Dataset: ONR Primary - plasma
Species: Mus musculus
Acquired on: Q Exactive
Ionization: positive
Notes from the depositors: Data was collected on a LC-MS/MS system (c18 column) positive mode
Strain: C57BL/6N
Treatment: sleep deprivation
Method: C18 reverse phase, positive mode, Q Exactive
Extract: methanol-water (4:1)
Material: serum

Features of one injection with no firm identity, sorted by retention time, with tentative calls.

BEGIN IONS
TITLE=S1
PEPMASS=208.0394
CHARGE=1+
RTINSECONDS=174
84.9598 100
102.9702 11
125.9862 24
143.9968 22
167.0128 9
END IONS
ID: Probably not a sample metabolite as such: calcium adduct ion, CaC7H10N3O2+. Confidence 0.80.

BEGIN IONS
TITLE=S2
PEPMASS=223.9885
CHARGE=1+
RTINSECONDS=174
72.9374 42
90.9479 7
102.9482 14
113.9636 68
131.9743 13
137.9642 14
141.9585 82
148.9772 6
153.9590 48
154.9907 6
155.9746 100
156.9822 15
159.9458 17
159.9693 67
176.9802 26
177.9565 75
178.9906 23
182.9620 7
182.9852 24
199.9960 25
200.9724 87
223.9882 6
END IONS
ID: Reads as inorganic or metal-containing ion. Confidence 0.80.

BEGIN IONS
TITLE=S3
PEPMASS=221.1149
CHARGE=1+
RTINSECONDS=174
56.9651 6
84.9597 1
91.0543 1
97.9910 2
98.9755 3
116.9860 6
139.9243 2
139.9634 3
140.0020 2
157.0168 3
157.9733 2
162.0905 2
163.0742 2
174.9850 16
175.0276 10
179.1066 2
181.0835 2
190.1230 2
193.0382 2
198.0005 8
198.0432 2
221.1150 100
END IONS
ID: Unknown.

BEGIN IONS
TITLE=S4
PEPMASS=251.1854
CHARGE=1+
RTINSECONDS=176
57.0340 5 C3H5O+
59.0496 100 C3H7O+
117.0909 12 C6H13O2+
234.1486 8
END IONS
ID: [M+H]+ of C12H26O5; best candidate, uncertain: Tetrapropylene glycol, CC(O)COC(C)COC(C)COC(C)CO. Confidence 0.52.
Candidates for C12H26O5 [M+H]+, with the chance of each: Tetrapropylene glycol, CC(O)COC(C)COC(C)COC(C)CO: 52% | CC(O)COCC(C)OC(C)COCC(C)O: 7% | 1-[2-[2-(2-hydroxypropoxy)propoxy]propoxy]propan-2-ol, CC(O)COCC(C)OCC(C)OCC(C)O: 6% | 3-[3-[3-(3-hydroxypropoxy)propoxy]propoxy]propan-1-ol, OCCCOCCCOCCCOCCCO: 4% | something else: 31%

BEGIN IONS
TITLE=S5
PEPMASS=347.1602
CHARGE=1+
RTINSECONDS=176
53.9036 12
87.0221 15
129.1286 15
158.8412 17
166.8311 15
248.3066 15
255.1126 34 C15H15N2O2+
273.1237 97 C15H17N2O3+
315.1338 100 C17H19N2O4+
324.1314 28
347.1604 54 C18H23N2O5+ precursor
END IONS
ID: Ion formula C18H23N2O5+; adduct and structure open. This scan alone may not settle the call. Confidence 0.97.

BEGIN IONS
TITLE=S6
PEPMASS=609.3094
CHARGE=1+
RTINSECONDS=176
87.0442 2 C4H7O2+
89.0597 30 C4H9O2+
130.8852 1
133.0860 19 C6H13O3+
134.0883 1
176.1163 1
221.1394 2
222.8741 1
243.0397 1
445.3050 1
487.7635 2
609.3093 100 C26H50NaO14+ precursor
END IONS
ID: Ion C26H50NaO14+, likely [M+Na]+ of C26H50O14; structure open. Another ion of the same compound would help confirm this. Confidence 0.84.

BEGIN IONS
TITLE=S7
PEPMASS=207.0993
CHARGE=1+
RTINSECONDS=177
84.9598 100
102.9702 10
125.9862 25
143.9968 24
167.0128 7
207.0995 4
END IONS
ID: Best ion formula, uncertain: C10H16NaO3+. Another ion of the same compound would help confirm this. Some main peaks are unassigned, so the spectrum may be mixed.

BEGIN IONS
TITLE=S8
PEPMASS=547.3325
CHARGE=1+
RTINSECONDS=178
87.0441 11 C4H7O2+
89.0597 100 C4H9O2+ (piece *CCOCCO)
133.0858 50 C6H13O3+ (piece *CCOCCOCCO)
177.1122 10 C8H17O4+ (piece *CCOCCOCCOCCO)
END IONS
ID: [M+H]+ of C24H50O13, probably dodecaethylene glycol, OCCOCCOCCOCCOCCOCCOCCOCCOCCOCCOCCOCCO. Confidence 0.84.
Candidates for C24H50O13 [M+H]+, with the chance of each: dodecaethylene glycol, OCCOCCOCCOCCOCCOCCOCCOCCOCCOCCOCCOCCO: 84% | something else: 16%

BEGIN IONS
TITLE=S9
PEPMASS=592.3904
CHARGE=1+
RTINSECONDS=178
87.0440 20 C4H7O2+
89.0597 100 C4H9O2+
133.0859 71 C6H13O3+
134.1307 5
177.1122 11 C8H17O4+
398.8251 5
418.0374 7
446.0866 7
452.9058 6
497.9304 6
END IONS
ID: Ion C26H58NO13+, likely [M+NH4]+ of C26H54O13; structure open. Likely class: Organooxygen compounds. Confidence 0.74.
Candidates for C26H54O13 [M+NH4]+, with the chance of each: CCOCCOCCOCCOCCOCCOCCOCCOCCOCCOCCOCCOCCO: 30% | OCCOCCOCCOCCOCCOCCCCOCCOCCOCCOCCOCCOCCO: 5% | something else: 65%

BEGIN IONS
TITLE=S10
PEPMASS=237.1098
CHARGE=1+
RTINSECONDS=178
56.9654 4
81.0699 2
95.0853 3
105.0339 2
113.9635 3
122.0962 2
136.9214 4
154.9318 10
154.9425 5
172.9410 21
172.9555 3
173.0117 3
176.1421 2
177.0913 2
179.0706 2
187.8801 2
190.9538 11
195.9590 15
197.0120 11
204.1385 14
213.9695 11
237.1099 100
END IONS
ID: Best ion formula, uncertain: C11H18NaO4+. Another ion of the same compound would help confirm this.

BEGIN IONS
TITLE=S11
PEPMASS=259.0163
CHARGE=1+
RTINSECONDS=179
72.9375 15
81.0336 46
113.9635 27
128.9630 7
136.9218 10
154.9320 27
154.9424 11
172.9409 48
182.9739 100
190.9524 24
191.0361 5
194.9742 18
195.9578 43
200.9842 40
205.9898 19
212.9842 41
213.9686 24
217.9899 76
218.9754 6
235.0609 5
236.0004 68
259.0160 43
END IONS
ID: Reads as inorganic or metal-containing ion. Confidence 0.80.

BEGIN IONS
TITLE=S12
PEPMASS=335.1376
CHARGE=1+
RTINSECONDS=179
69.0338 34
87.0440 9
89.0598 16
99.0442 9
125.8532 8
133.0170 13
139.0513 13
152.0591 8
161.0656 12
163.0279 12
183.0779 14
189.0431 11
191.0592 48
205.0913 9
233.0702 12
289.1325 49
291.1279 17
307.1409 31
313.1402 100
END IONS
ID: Reads as metal adduct ion. Confidence 0.53.

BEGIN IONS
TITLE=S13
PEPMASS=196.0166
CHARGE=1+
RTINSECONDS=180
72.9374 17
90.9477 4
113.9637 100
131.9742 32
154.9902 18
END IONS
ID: Reads as inorganic or metal-containing ion. Confidence 0.80.

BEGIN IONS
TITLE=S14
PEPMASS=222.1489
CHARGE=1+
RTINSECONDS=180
57.0704 7 C4H9+
92.0494 7 C6H6N+
98.9753 13
119.0540 5
123.0239 5
154.0749 6
162.1280 5 C11H16N+
163.0273 6
176.9805 8
182.1063 21
190.1226 100 C12H16NO+
191.1259 6
199.9963 7
219.0904 6
222.1489 98 C13H20NO2+ precursor
END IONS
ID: Best ion formula, uncertain: C13H20NO2+. This scan alone may not settle the call. Confidence 0.82.

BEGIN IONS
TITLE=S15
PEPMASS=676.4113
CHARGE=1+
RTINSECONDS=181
69.0339 11 C4H5O+
73.0288 5 C3H5O2+
87.0441 38 C4H7O2+
89.0598 100 C4H9O2+
99.0441 33 C5H7O2+
111.0442 14 C6H7O2+
125.0597 7 C7H9O2+
131.0705 8 C6H11O3+
133.0859 58 C6H13O3+
155.0701 19 C8H11O3+
173.0807 7 C8H13O4+
175.0968 5 C8H15O4+
177.1120 13 C8H17O4+
199.0963 6 C10H15O4+
239.1493 4 C10H23O6+
END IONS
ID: Best ion formula, uncertain: C30H62NO15+. Confidence 0.59.
Candidates for C30H58O15 [M+NH4]+, with the chance of each: CCOCCOCCOCCOCCOCCOC1COC2C(OCCOCCOCCOCCOCCOCCO)COC12 (in silico): 12% | something else: 88%
